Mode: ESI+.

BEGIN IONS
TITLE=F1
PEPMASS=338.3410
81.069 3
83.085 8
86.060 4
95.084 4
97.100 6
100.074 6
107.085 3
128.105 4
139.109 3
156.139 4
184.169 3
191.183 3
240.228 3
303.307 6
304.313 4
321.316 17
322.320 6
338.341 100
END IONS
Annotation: Tentatively the lipid FA 22:1 amide (C22H43NO, [M+H]+). RT 8.4 min.
Peak formulas, by exact mass: m/z 338.341 C22H44NO+ precursor | m/z 321.316 C22H41O+ (NH3 lost) | m/z 184.169 C11H22NO+ | m/z 107.085 C8H11+ | m/z 100.074 C5H10NO+ | m/z 97.100 C7H13+ | m/z 86.060 C4H8NO+ | m/z 83.085 C6H11+ | m/z 81.069 C6H9+

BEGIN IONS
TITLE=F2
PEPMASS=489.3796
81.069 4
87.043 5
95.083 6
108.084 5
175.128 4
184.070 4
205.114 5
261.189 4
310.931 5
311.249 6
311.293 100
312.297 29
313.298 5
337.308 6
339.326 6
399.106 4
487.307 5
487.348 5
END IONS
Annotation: Ion formula C27H53O7+; adduct and structure open. This scan alone may not settle the call. RT 8.5 min.
Peak formulas, by exact mass: m/z 339.326 C22H43O2+ | m/z 337.308 C22H41O2+ | m/z 311.293 C20H39O2+

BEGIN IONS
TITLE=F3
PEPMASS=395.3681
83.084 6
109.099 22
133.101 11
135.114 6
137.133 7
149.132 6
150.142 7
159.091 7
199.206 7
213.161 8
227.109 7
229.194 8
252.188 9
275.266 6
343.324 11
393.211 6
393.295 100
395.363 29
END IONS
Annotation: Ion formula C29H47+; adduct and structure open. This scan alone may not settle the call. Some main peaks are unassigned, so the spectrum may be mixed. RT 8.4 min.

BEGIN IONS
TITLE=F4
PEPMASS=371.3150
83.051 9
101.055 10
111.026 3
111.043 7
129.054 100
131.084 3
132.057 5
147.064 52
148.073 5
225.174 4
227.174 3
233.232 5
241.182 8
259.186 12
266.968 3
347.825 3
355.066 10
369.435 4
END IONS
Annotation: Ion formula C22H43O4+; adduct and structure open. This scan alone may not settle the call. RT 8.4 min.
Peak formulas, by exact mass: m/z 129.054 C6H9O3+ | m/z 111.043 C6H7O2+

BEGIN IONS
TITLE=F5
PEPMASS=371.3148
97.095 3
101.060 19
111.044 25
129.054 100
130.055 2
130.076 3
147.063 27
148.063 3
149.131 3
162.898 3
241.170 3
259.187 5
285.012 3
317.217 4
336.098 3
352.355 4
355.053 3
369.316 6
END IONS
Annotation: [M+H]+ of C22H42O4; best candidate, uncertain: Di(2-ethylhexyl) adipate, CCCCC(CC)COC(=O)CCCCC(=O)OCC(CC)CCCC. Class: Fatty Acyls. This scan alone may not settle the call. RT 8.4 min.
Ranked candidates for C22H42O4 [M+H]+: Di(2-ethylhexyl) adipate, CCCCC(CC)COC(=O)CCCCC(=O)OCC(CC)CCCC (0.52) | Dioctyl adipate, CCCCCCCCOC(=O)CCCCC(=O)OCCCCCCCC (0.07) | dioctan-2-yl hexanedioate, CCCCCCC(C)OC(=O)CCCCC(=O)OC(C)CCCCCC (0.03) | none of these (0.38)
Peak formulas, by exact mass: m/z 129.054 C6H9O3+ | m/z 111.044 C6H7O2+ | m/z 101.060 C5H9O2+

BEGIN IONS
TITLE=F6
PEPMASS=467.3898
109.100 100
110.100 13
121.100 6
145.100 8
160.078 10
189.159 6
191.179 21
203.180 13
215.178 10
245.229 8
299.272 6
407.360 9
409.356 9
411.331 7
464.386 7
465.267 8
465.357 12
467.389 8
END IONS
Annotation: Tentative composition C32H51O2+. RT 8.3 min.
Peak formulas, by exact mass: m/z 467.389 C32H51O2+ precursor | m/z 299.272 C22H35+ | m/z 215.178 C16H23+ | m/z 203.180 C15H23+ | m/z 191.179 C14H23+ | m/z 145.100 C11H13+ | m/z 121.100 C9H13+ | m/z 109.100 C8H13+

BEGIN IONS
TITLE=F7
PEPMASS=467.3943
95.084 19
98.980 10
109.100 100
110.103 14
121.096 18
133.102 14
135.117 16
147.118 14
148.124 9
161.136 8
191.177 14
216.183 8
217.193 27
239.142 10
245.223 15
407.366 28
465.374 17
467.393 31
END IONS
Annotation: By mass alone: 135.117 C10H15+, 121.096 C4H13N2O2+, 109.100 C8H13+. Formula: undetermined. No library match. RT 8.5 min.

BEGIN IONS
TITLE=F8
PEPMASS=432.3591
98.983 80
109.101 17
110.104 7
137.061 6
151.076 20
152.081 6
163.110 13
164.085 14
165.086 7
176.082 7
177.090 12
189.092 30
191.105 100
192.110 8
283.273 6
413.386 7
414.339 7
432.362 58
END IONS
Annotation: By mass alone: 151.076 C9H11O2+, 109.101 C8H13+. Formula: undetermined. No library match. RT 8.4 min.

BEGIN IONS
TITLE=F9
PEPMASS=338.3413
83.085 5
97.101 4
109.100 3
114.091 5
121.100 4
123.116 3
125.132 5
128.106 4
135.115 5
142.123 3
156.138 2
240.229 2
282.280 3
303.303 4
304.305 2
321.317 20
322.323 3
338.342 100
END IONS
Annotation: Ion formula C22H44NO+; adduct and structure open. RT 8.4 min.
Peak formulas, by exact mass: m/z 338.342 C22H44NO+ precursor | m/z 303.303 C22H39+ (H2O + NH3 lost) | m/z 282.280 C18H36NO+ (C4H8 lost) | m/z 156.138 C9H18NO+ | m/z 142.123 C8H16NO+ | m/z 128.106 C7H14NO+ | m/z 125.132 C9H17+ | m/z 123.116 C9H15+ | m/z 121.100 C9H13+ | m/z 114.091 C6H12NO+ | m/z 109.100 C8H13+ | m/z 97.101 C7H13+ | m/z 83.085 C6H11+

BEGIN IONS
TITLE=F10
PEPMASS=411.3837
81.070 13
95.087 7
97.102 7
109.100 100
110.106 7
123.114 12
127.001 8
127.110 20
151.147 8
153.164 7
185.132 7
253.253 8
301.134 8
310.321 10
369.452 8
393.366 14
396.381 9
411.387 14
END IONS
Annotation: Tentative composition C26H51O3+. RT 8.4 min.
Ranked candidates for C26H50O3 [M+H]+: 4-(oxolan-2-yl)butan-2-yl octadecanoate, CCCCCCCCCCCCCCCCCC(=O)OC(C)CCC1CCCO1 (0.14) | none of these (0.86)
Peak formulas, by exact mass: m/z 411.387 C26H51O3+ precursor | m/z 253.253 C17H33O+ | m/z 153.164 C11H21+ | m/z 151.147 C11H19+ | m/z 109.100 C8H13+ | m/z 81.070 C6H9+

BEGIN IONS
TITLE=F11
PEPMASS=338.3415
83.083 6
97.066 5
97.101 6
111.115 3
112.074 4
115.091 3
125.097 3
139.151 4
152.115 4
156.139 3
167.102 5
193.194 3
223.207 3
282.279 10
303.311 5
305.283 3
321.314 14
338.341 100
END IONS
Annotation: Probably FA 22:1 amide, C22H43NO, as [M+H]+. RT 8.3 min.

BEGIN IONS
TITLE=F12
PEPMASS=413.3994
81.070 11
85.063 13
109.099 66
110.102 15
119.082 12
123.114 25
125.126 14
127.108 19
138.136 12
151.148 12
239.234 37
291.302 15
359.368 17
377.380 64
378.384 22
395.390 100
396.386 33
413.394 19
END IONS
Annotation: Ion formula C26H53O3+; adduct and structure open. This scan alone may not settle the call. RT 8.4 min.

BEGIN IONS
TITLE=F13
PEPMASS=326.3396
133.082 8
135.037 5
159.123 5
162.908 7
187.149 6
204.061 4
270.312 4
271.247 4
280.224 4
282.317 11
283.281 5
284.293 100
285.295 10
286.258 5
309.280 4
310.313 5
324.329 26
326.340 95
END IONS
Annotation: Tentative composition C21H44NO+. This scan alone may not settle the call. RT 8.4 min.
Ranked candidates for C21H43NO [M+H]+: N-propan-2-yloctadecanamide, CCCCCCCCCCCCCCCCCC(=O)NC(C)C (0.09) | 16-methyl-N-propan-2-ylheptadecanamide, CC(C)CCCCCCCCCCCCCCC(=O)NC(C)C (0.06) | none of these (0.85)
Peak formulas, by exact mass: m/z 326.340 C21H44NO+ precursor | m/z 284.293 C18H38NO+ (C3H6 lost)

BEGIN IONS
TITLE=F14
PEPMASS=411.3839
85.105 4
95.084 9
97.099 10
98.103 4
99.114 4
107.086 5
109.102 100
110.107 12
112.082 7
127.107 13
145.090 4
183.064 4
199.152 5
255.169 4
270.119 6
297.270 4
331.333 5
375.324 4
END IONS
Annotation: C26H51O3+; most likely C26H50O3 as [M+H]+. No structure assigned. RT 8.4 min.
Ranked candidates for C26H50O3 [M+H]+: 4-(oxolan-2-yl)butan-2-yl octadecanoate, CCCCCCCCCCCCCCCCCC(=O)OC(C)CCC1CCCO1 (0.09) | octyl (Z,12R)-12-hydroxyoctadec-9-enoate, CCCCCCCCOC(=O)CCCCCCCC=CCC(O)CCCCCC (0.04) | 6-(oxiran-2-yl)hexyl octadecanoate, CCCCCCCCCCCCCCCCCC(=O)OCCCCCCC1CO1 (0.04) | none of these (0.83)
Peak formulas, by exact mass: m/z 331.333 C24H43+ (C2H8O3 lost) | m/z 109.102 C8H13+

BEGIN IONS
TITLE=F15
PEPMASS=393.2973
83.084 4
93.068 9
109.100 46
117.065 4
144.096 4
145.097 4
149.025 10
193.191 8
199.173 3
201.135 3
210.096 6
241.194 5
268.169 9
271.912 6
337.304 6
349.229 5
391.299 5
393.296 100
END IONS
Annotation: Tentative composition C24H41O4+. This scan alone may not settle the call. RT 8.4 min.

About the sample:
Organism: Homo sapiens
MS platform: maXis
Study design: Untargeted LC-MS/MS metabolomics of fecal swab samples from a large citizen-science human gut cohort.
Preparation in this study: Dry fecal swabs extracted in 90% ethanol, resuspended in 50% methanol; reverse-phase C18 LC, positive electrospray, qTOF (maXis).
Material: feces
Clinical group: unhealthy (not otherwise specified)
Extract: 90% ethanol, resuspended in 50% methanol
Data set: AmericanGut3K dataset
Repository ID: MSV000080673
